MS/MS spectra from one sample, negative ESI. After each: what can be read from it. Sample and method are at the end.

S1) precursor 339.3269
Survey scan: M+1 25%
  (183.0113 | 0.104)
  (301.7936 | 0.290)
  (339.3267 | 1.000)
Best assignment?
Ion formula probably C22H43O2-. A better scan would help confirm this. tR 292 s. Energy setting: 40.

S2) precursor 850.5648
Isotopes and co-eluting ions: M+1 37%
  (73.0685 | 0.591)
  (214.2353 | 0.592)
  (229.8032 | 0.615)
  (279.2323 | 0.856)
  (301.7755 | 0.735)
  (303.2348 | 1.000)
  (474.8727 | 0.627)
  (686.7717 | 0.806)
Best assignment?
Ion formula C47H81NO10P-; adduct and structure open. A better scan would help confirm this. Much of the strong signal is not assigned to this ion. tR 293 s. Energy setting: 40.

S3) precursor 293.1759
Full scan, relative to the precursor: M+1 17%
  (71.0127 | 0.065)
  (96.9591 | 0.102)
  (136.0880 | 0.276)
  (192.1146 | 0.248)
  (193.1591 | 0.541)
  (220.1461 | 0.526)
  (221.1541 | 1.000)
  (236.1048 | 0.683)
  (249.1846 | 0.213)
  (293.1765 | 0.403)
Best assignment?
Mass differences fit CO2 to 249.1846. Candidate ion formulas, none certain: C17H25O4-, score 0.87. Assuming C17H25O4-: fragments: 221.1541 C14H21O2-, 193.1591 C13H21O-. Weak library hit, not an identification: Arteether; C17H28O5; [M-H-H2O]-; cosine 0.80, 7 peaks. tR 295 s. Energy setting: 40.

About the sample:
Sample origin: Homo sapiens; Rickettsia parkeri
Acquired on: Thermo Q Exactive HF hybrid Orbitrap
Run details: time: 4 days; treatment: Rickettsia parkeri infection; strain: A549; material: A549 cells
Dataset: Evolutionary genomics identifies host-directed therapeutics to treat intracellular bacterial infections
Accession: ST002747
